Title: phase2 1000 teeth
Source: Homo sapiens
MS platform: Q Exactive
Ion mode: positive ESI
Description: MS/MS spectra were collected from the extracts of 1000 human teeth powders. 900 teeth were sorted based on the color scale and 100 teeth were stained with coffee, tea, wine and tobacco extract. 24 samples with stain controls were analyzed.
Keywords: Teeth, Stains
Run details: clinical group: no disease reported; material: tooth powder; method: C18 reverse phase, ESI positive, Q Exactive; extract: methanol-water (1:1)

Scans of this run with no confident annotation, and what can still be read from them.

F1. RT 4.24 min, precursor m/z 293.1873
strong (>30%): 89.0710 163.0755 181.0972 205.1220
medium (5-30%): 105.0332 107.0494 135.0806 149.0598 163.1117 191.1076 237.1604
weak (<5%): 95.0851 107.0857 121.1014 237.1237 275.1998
Likely formula C16H24N2O3 ([M+H]+, ion C16H25N2O3+). Class: Benzene and substituted derivatives.
Peak formulas, by exact mass: 89.0710 C3H9N2O+; 105.0332 C7H5O+; 107.0494 C7H7O+; 135.0806 C9H11O+; 149.0598 C9H9O2+; 163.0755 C10H11O2+; 163.1117 C11H15O+; 181.0972 C9H13N2O2+; 191.1076 C12H15O2+; 205.1220 C13H17O2+ (loss of C3H8N2O); 237.1604 C13H21N2O2+ (loss of C3H4O)

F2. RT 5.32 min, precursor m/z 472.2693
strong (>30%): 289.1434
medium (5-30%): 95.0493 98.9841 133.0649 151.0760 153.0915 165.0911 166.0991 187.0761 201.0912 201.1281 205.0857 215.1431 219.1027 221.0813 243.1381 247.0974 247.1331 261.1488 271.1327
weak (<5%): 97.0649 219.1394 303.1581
Likely formula C27H34O6 ([M+NH4]+, ion C27H38NO6+).
Peak formulas, by exact mass: 95.0493 C6H7O+; 133.0649 C9H9O+; 151.0760 C9H11O2+; 153.0915 C9H13O2+; 165.0911 C10H13O2+; 187.0761 C12H11O2+; 201.0912 C13H13O2+; 201.1281 C14H17O+; 205.0857 C12H13O3+; 215.1431 C15H19O+; 219.1027 C13H15O3+; 221.0813 C12H13O4+; 243.1381 C16H19O2+; 247.0974 C14H15O4+; 247.1331 C15H19O3+; 261.1488 C16H21O3+; 271.1327 C17H19O3+; 289.1434 C17H21O4+; 303.1581 C18H23O4+

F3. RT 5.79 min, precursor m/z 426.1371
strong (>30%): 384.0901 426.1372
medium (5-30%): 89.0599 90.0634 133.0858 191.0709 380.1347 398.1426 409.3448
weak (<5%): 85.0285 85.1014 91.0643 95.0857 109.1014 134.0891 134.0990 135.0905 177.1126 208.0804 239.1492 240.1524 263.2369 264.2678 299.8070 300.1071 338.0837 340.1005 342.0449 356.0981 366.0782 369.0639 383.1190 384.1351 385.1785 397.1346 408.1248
Neutral losses: CO to 398.1426, C3H6 to 384.0901. Fragments with one fitting formula: 109.1014 C8H13+, 89.0599 C4H9O2+, 85.1014 C6H13+, 85.0285 C4H5O2+. Possible markers: 89.0599 (polyethylene glycol unit). Candidate ion formulas, none certain: C23H24NO5S+ (score 0.46, explains 61%); C17H25NNaO10+ (score 0.41, explains 64%). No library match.

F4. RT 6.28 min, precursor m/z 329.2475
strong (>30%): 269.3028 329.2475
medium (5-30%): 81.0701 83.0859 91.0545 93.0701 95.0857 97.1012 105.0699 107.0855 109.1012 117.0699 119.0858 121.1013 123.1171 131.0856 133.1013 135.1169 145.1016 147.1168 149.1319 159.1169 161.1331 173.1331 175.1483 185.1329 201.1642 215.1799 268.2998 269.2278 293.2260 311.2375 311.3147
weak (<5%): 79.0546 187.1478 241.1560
Ion formula C22H33O2+; adduct and structure open.
Peak formulas, by exact mass: 79.0546 C6H7+; 81.0701 C6H9+; 83.0859 C6H11+; 91.0545 C7H7+; 93.0701 C7H9+; 95.0857 C7H11+; 97.1012 C7H13+; 105.0699 C8H9+; 107.0855 C8H11+; 109.1012 C8H13+; 117.0699 C9H9+; 119.0858 C9H11+; 121.1013 C9H13+; 123.1171 C9H15+; 131.0856 C10H11+; 133.1013 C10H13+; 135.1169 C10H15+; 145.1016 C11H13+; 147.1168 C11H15+; 149.1319 C11H17+; 159.1169 C12H15+; 161.1331 C12H17+; 173.1331 C13H17+; 175.1483 C13H19+; 185.1329 C14H17+; 187.1478 C14H19+; 201.1642 C15H21+; 215.1799 C16H23+; 269.2278 C20H29+ (loss of C2H4O2); 293.2260 C22H29+ (loss of 2 H2O); 311.2375 C22H31O+ (loss of H2O); 329.2475 C22H33O2+ precursor
